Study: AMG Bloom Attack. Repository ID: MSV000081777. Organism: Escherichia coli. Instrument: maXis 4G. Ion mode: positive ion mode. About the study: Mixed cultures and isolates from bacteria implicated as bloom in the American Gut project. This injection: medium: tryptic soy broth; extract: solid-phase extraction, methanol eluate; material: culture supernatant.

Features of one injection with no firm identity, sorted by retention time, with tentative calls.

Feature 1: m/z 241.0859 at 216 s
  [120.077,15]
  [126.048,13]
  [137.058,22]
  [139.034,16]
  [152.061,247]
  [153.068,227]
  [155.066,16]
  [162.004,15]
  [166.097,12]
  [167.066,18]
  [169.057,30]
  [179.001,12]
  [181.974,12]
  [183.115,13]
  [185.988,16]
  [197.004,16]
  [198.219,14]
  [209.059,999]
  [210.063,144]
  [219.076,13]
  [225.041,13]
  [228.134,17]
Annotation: Likely Methyl 2-benzoylbenzoate, COC(=O)c1ccccc1C(=O)c1ccccc1 (C15H12O3, [M+H]+). Likely class: Benzene and substituted derivatives. Estimated probability 0.77.
Peaks:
- 153.068 C12H9+
- 209.059 C14H9O2+
Chance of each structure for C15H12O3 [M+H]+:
- 77% Methyl 2-benzoylbenzoate, COC(=O)c1ccccc1C(=O)c1ccccc1
- 23% not listed

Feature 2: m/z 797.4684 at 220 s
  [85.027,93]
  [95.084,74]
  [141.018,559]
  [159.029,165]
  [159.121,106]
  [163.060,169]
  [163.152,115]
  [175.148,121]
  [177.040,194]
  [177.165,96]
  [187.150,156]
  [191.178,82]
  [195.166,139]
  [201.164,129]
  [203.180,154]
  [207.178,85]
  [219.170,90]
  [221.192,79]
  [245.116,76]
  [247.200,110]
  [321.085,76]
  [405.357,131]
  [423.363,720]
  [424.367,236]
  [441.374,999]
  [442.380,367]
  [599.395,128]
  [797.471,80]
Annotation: Tentatively Soyasaponin III, CC1(C)CC(O)C2(C)CCC3(C)C(=CCC4C5(C)CCC(OC6OC(C(=O)O)C(O)C(O)C6OC6OC(CO)C(O)C(O)C6O)C(C)(CO)C5CCC43C)C2C1 or a related isomer (C42H68O14, [M+H]+). Estimated probability 0.64.
Peaks:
- 85.027 C4H5O2+
- 95.084 C7H11+
- 141.018 C6H5O4+
- 159.029 C6H7O5+
- 163.060 C6H11O5+
- 175.148 C13H19+
- 177.040 C6H9O6+
- 191.178 C14H23+
- 201.164 C15H21+
- 203.180 C15H23+
- 245.116 C15H17O3+
- 405.357 C23H49O5+
- 423.363 C30H47O+
- 441.374 C30H49O2+
- 797.471 precursor
Chance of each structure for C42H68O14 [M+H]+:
- 64% Soyasaponin III, CC1(C)CC(O)C2(C)CCC3(C)C(=CCC4C5(C)CCC(OC6OC(C(=O)O)C(O)C(O)C6OC6OC(CO)C(O)C(O)C6O)C(C)(CO)C5CCC43C)C2C1
- 7% CC1(C)CC2C3=CCC4C5(C)CCC(OC6OC(C(=O)O)C(O)C(O)C6OC6OC(CO)C(O)C(O)C6O)C(C)(CO)C5CCC4(C)C3(C)CCC2(C)CC1O
- 29% not listed

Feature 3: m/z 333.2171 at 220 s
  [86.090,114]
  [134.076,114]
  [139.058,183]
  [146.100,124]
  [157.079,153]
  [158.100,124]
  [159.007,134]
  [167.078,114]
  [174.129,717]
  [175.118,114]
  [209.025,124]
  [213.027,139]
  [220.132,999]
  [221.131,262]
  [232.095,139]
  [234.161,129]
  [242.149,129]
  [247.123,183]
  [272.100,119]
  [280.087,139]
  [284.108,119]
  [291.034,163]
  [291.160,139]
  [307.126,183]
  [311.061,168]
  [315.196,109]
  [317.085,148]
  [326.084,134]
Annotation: Ion formula probably C19H29N2O3+. This scan alone may not settle the call. Some main peaks are unassigned, so the spectrum may be mixed.

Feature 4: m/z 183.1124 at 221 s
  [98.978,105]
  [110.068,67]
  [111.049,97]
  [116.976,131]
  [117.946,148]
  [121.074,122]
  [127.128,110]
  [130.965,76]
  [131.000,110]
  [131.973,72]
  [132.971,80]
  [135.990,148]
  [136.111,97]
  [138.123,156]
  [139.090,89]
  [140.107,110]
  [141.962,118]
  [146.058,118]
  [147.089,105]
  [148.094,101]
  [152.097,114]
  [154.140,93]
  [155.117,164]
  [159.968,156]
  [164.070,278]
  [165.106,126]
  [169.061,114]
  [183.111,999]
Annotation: Ion formula probably C9H15N2O2+. This scan alone may not settle the call.

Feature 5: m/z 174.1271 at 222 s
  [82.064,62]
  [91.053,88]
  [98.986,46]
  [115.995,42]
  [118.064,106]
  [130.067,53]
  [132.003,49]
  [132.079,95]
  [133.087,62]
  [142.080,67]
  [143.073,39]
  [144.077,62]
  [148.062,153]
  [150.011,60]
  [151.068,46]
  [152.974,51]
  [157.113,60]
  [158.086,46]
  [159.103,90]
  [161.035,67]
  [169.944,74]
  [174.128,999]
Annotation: Likely formula C12H15N ([M+H]+, ion C12H16N+).

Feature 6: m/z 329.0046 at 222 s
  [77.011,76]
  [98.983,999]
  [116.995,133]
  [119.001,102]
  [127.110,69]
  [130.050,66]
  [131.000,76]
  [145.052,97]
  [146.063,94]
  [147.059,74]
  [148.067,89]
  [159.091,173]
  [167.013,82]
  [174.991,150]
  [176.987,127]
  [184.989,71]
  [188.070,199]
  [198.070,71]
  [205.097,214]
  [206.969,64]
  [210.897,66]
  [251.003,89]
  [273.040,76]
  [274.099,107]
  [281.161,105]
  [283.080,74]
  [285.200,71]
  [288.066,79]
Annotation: [M+K]+ of C10H14N2O4S2; best candidate, uncertain: sultiame, NS(=O)(=O)c1ccc(N2CCCCS2(=O)=O)cc1. Estimated probability 0.57.
Peaks:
- 98.983 C2H4KO2+
- 116.995 C2H6KO3+
- 119.001 C4H4KN2+
- 130.050 C5H8NO3+
- 131.000 C5H4KN2+
- 146.063 C6H12NOS+
- 147.059 C5H11N2OS+
- 159.091 C10H11N2+
- 174.991 C6H4KN2O2+
- 176.987 C6H6KN2S+
- 184.989 C7H5O4S+
Chance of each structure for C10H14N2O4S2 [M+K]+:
- 57% sultiame, NS(=O)(=O)c1ccc(N2CCCCS2(=O)=O)cc1
- 43% not listed

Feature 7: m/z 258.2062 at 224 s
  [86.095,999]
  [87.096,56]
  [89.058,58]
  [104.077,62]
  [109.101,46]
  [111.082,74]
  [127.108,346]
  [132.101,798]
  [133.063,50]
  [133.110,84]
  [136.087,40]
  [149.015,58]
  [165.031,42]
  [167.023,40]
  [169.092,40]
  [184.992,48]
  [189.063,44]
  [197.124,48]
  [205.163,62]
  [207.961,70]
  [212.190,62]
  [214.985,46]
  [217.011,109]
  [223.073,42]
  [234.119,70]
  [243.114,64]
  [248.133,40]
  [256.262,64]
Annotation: Likely formula C14H27NO3 ([M+H]+, ion C14H28NO3+). Likely class: Carboxylic acids and derivatives. This scan alone may not settle the call. Estimated probability 0.90.
Peaks:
- 86.095 C5H12N+
- 109.101 C8H13+
- 132.101 C6H14NO2+
- 133.063 C9H9O+

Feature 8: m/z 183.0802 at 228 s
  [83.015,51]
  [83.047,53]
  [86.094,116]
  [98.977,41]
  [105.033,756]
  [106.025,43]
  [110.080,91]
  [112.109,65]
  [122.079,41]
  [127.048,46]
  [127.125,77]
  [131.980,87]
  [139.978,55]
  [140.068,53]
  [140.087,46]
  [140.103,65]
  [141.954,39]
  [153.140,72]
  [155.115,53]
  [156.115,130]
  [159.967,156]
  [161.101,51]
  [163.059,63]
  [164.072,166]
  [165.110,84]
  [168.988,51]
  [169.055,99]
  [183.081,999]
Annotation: [M+H]+ of C13H10O; best candidate, uncertain: Benzophenone, O=C(c1ccccc1)c1ccccc1.

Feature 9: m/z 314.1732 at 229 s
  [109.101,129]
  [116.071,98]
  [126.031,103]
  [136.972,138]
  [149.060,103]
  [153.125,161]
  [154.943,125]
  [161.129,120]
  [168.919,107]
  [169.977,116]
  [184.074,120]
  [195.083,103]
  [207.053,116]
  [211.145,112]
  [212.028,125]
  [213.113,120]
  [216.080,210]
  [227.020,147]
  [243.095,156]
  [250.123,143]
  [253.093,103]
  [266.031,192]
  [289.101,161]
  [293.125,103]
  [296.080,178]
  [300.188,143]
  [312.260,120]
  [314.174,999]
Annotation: Small ions: 116.071 C5H10NO2+, 109.101 C8H13+.

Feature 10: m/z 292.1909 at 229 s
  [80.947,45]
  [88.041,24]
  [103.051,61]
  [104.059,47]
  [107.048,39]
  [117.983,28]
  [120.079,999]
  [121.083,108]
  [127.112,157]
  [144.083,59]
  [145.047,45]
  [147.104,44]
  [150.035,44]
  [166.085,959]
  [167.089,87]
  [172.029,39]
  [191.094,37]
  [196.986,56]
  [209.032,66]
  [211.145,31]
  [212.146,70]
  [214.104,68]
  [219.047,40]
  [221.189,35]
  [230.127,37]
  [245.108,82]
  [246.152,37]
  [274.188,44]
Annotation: Likely formula C17H25NO3 ([M+H]+, ion C17H26NO3+). This scan alone may not settle the call. Estimated probability 0.87.
Peaks:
- 120.079 C8H10N+
- 127.112 C8H15O+
- 166.085 C9H12NO2+
Chance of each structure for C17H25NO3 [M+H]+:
- 17% Phe-C8:0, CCCCCCCC(=O)NC(Cc1ccccc1)C(=O)O
- 3% CC(C)CCCCC(=O)NC(Cc1ccccc1)C(=O)O (in silico)
- 80% not listed

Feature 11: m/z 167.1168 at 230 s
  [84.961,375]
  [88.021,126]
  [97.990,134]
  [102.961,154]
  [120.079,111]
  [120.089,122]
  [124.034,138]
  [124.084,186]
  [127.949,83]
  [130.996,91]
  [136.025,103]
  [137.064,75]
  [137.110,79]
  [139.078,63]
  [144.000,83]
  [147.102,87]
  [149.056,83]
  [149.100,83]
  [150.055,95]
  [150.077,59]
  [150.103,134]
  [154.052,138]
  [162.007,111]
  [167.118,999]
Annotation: Ion formula probably C9H15N2O+. This scan alone may not settle the call. Some main peaks are unassigned, so the spectrum may be mixed.

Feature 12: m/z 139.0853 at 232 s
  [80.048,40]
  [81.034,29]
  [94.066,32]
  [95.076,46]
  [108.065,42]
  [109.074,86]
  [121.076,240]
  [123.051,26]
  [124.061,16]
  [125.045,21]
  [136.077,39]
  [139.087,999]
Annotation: Likely formula C7H10N2O ([M+H]+, ion C7H11N2O+). This scan alone may not settle the call. Estimated probability 0.80.
Peaks:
- 80.048 C5H6N+
- 81.034 C5H5O+
- 109.074 C6H9N2+
- 121.076 C7H9N2+
- 139.087 precursor

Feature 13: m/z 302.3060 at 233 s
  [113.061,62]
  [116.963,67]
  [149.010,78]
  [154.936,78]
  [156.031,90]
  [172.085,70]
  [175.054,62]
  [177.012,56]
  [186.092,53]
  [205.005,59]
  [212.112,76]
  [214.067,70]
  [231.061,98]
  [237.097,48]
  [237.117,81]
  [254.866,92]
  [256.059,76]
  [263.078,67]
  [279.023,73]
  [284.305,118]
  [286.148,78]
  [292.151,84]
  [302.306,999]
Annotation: Ion formula probably C18H40NO2+. This scan alone may not settle the call.

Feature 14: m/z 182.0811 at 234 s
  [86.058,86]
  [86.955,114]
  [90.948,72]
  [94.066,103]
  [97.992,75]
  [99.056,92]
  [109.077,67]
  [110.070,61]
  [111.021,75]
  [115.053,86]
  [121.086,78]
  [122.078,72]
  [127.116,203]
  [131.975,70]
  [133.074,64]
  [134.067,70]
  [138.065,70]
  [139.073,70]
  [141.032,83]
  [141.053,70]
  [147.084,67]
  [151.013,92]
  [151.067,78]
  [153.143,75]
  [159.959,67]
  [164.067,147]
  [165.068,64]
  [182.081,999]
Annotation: Ion formula probably C9H12NO3+.

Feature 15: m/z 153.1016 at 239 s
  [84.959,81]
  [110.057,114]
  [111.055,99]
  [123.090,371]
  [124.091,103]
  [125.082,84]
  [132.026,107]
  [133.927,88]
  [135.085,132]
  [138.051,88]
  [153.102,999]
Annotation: Ion formula probably C8H13N2O+. This scan alone may not settle the call.
